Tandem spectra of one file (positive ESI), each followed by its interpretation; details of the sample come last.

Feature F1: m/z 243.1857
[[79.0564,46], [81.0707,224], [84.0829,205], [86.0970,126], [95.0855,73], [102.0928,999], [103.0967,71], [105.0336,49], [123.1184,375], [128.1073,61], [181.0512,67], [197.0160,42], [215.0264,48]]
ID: By mass alone: 123.1184 C9H15+, 86.0970 C5H12N+, 81.0707 C6H9+. Eluted at 113 s.

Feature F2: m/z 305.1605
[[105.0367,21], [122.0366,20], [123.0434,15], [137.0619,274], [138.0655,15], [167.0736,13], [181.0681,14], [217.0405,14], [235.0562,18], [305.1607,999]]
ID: Tentatively Hexaethylene glycol, OCCOCCOCCOCCOCCOCCO (C12H26O7, [M+Na]+). This ion alone may not settle the call. Eluted at 122 s.
Peak formulas, by exact mass: 305.1607: C12H26NaO7+ (precursor); 137.0619: C8H9O2+

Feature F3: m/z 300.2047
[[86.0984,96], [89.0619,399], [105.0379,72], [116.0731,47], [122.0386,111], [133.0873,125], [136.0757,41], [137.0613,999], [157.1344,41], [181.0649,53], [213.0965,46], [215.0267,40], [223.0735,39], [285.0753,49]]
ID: [M+NH4]+ of C12H26O7, probably Hexaethylene glycol, OCCOCCOCCOCCOCCOCCO. A better scan would help confirm this. Eluted at 126 s.
Peak formulas, by exact mass: 213.0965: C7H17O7+ loss of C5H13N; 137.0613: C8H9O2+; 133.0873: C6H13O3+ (piece *CCOCCOCCO)
Structure candidates for C12H26O7 [M+NH4]+, most likely first: Hexaethylene glycol, OCCOCCOCCOCCOCCOCCO: 79%; other: 21%

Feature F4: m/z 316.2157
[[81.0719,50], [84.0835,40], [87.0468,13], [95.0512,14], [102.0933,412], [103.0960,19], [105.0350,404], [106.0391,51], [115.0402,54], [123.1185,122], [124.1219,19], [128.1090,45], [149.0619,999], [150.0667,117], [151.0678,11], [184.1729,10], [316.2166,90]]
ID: Ion formula probably C16H30NO5+. A better scan would help confirm this. Eluted at 136 s.
Peak formulas, by exact mass: 149.0619: C9H9O2+; 128.1090: C7H14NO+; 123.1185: C9H15+; 115.0402: C5H7O3+; 105.0350: C7H5O+; 102.0933: C5H12NO+; 81.0719: C6H9+

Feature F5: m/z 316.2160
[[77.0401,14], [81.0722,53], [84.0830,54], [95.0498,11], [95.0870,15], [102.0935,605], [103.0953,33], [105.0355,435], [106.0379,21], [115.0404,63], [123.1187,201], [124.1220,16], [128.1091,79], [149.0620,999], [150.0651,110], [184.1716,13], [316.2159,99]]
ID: Ion formula probably C16H30NO5+. A better scan would help confirm this. Some main peaks are unassigned, so the spectrum may be mixed. Eluted at 137 s.

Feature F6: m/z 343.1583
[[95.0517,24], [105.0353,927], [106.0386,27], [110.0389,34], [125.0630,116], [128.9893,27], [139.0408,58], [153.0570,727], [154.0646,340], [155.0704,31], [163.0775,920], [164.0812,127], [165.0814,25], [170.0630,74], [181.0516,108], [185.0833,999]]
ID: Likely Di(propylene glycol) dibenzoate, CC(COCC(C)OC(=O)c1ccccc1)OC(=O)c1ccccc1 or a close isomer (C20H22O5, [M+H]+). Eluted at 143 s.
Peak formulas, by exact mass: 185.0833: C9H13O4+; 181.0516: C9H9O4+; 163.0775: C10H11O2+; 139.0408: C7H7O3+; 105.0353: C7H5O+
Structure candidates for C20H22O5 [M+H]+, most likely first: Di(propylene glycol) dibenzoate, CC(COCC(C)OC(=O)c1ccccc1)OC(=O)c1ccccc1: 41%; 2-(2-benzoyloxypropoxy)propyl benzoate, CC(COC(=O)c1ccccc1)OCC(C)OC(=O)c1ccccc1: 19%; 3-(3-benzoyloxypropoxy)propyl benzoate, O=C(OCCCOCCCOC(=O)c1ccccc1)c1ccccc1: 9%; 2-(1-benzoyloxypropan-2-yloxy)propyl benzoate, CC(COC(=O)c1ccccc1)OC(C)COC(=O)c1ccccc1: 7%; other: 24%

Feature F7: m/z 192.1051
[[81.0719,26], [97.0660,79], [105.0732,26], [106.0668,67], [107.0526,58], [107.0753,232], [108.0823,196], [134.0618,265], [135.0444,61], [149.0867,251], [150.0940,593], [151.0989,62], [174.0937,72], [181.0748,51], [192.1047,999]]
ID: Candidate ion formulas, none certain: C8H18NO2S+ (75% of fragment height). Top candidate: [M+H]+ of C8H17NO2S. Under C8H18NO2S+: fragments: 174.0937 C8H16NOS+, 150.0940 C6H16NOS+, 134.0618 C5H12NOS+, 108.0823 C7H10N+, 107.0526 C4H11OS+, 106.0668 C7H8N+, 105.0732 C5H13S+, 97.0660 C6H9O+, 81.0719 C6H9+. Precursor loses H2O to 174.0937, C2H2O to 150.0940. Eluted at 148 s.

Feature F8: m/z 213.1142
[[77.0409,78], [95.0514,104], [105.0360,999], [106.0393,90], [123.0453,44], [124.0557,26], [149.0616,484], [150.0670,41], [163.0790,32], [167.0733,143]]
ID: The ion is C11H17O4+. A better scan would help confirm this. Some main peaks are unassigned, so the spectrum may be mixed. Eluted at 148 s.

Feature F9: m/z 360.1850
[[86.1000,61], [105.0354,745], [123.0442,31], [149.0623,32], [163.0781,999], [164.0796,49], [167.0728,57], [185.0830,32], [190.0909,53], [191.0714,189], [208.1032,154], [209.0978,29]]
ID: Ion formula probably C20H26NO5+. A better scan would help confirm this. Some main peaks are unassigned, so the spectrum may be mixed. Eluted at 149 s.

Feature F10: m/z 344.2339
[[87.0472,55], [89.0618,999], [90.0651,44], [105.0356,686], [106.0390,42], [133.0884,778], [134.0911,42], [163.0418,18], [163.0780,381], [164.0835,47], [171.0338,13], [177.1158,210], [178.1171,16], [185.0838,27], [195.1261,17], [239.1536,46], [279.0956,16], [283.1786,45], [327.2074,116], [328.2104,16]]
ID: Precursor loses NH3 to 327.2074. By mass alone: 89.0618 C4H9O2+. Eluted at 157 s.

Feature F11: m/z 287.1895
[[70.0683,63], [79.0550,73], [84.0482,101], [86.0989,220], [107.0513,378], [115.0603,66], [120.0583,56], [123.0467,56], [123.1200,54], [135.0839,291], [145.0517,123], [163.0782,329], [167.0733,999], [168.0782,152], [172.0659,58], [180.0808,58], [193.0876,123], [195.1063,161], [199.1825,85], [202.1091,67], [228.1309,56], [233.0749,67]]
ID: By mass alone: 79.0550 C6H7+. Eluted at 169 s.

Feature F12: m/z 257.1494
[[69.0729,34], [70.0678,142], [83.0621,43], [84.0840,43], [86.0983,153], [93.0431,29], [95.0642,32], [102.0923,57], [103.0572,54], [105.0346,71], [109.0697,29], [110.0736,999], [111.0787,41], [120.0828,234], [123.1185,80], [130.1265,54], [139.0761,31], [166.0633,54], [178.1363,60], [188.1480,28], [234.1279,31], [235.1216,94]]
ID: Candidate ion formulas, none certain: C12H21N2O4+ (61% of fragment height). By mass alone: 123.1185 C9H15+, 86.0983 C5H12N+. Eluted at 172 s.

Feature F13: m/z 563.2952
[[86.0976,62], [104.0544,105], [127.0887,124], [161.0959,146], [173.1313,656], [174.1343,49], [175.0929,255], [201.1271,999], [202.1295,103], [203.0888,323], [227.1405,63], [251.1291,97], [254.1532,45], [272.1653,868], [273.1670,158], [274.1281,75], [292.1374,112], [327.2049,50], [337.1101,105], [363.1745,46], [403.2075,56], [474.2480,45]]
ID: By mass alone: 127.0887 C6H11N2O+, 86.0976 C5H12N+. Eluted at 175 s.

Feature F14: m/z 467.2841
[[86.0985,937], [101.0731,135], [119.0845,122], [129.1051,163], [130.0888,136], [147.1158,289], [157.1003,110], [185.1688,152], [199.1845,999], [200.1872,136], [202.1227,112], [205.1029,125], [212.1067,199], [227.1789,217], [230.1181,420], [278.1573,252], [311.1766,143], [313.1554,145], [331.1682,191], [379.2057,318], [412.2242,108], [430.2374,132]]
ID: C21H40N4NaO6+; most likely C21H40N4O6 as [M+Na]+. No structure assigned. This ion alone may not settle the call. Eluted at 175 s.
Peak formulas, by exact mass: 379.2057: C19H32NaO6+ loss of C2H8N4; 311.1766: C19H23N2O2+; 278.1573: C12H24NO6+; 205.1029: C16H13+; 86.0985: C5H12N+

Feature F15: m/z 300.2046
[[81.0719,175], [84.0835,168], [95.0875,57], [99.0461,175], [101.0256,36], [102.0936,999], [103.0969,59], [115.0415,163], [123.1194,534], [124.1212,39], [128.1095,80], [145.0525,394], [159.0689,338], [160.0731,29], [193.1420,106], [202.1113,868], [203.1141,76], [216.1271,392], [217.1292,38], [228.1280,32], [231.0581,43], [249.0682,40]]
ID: Ion formula probably C12H30NO7+. This spectrum alone may not be enough to confirm it. Some main peaks are unassigned, so the spectrum may be mixed. Eluted at 178 s.

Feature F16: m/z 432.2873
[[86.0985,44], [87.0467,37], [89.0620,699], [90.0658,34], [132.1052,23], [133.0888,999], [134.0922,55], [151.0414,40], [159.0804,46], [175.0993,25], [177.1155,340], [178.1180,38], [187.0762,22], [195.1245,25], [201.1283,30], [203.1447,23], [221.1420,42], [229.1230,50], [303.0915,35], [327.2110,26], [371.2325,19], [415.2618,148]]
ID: Ion formula probably C24H38N3O4+. A better scan would help confirm this. Eluted at 178 s.
Peak formulas, by exact mass: 415.2618: C24H35N2O4+ loss of NH3; 229.1230: C15H17O2+; 159.0804: C11H11O+

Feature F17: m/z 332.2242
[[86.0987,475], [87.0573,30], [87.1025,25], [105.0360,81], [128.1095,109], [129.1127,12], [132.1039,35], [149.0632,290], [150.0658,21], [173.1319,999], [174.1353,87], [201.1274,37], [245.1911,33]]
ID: Ion formula probably C20H30NO3+. This spectrum alone may not be enough to confirm it. Eluted at 184 s.
Peak formulas, by exact mass: 173.1319: C13H17+

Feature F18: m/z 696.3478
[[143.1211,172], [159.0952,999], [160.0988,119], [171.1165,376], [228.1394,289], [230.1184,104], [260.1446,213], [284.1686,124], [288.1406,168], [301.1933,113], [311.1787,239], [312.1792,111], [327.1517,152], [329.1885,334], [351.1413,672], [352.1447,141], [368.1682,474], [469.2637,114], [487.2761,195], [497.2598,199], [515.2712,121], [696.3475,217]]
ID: Candidate ion formulas, none certain: C42H51NO6P+ (96% of fragment height). Eluted at 199 s.

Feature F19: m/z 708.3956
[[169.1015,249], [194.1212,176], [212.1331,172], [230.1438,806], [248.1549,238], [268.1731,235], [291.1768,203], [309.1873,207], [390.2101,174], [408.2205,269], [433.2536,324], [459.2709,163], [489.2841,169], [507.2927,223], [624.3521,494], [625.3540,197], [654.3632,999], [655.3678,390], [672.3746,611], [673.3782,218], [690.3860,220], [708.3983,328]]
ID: Candidate ion formulas, none certain: C32H58N3O14+ (96% of fragment height). Precursor loses H2O to 690.3860, 2 H2O to 672.3746, 3 H2O to 654.3632. Eluted at 216 s.

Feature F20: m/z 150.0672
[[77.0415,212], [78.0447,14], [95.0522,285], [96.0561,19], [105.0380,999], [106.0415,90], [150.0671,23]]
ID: C7H8N3O+; most likely C7H7N3O as [M+H]+. No structure assigned. Some main peaks are unassigned, so the spectrum may be mixed. Eluted at 222 s.

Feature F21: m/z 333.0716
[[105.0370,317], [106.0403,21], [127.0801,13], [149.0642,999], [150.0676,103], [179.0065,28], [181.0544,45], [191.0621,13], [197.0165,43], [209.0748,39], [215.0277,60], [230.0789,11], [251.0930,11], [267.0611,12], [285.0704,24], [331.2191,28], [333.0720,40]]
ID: Candidate ion formulas, none certain: C16H17N2O2S2+ (93% of fragment height). Eluted at 232 s.

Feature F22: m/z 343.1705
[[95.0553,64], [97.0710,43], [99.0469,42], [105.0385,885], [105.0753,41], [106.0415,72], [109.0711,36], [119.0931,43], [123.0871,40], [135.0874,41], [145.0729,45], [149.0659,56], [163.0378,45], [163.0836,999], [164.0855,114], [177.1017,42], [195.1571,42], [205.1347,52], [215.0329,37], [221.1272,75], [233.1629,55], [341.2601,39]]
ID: Ion formula probably C24H23O2+. Possibly formed in the source. Some main peaks are unassigned, so the spectrum may be mixed. Eluted at 247 s.

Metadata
Sample origin: Homo sapiens
MS platform: maXis
Preparation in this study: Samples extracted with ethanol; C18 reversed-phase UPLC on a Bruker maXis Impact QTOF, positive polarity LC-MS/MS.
Clinical group: healthy late preterm infant
Material: oral cavity swab
Method: C18 RP-UPLC maXis Impact positive mode
Repository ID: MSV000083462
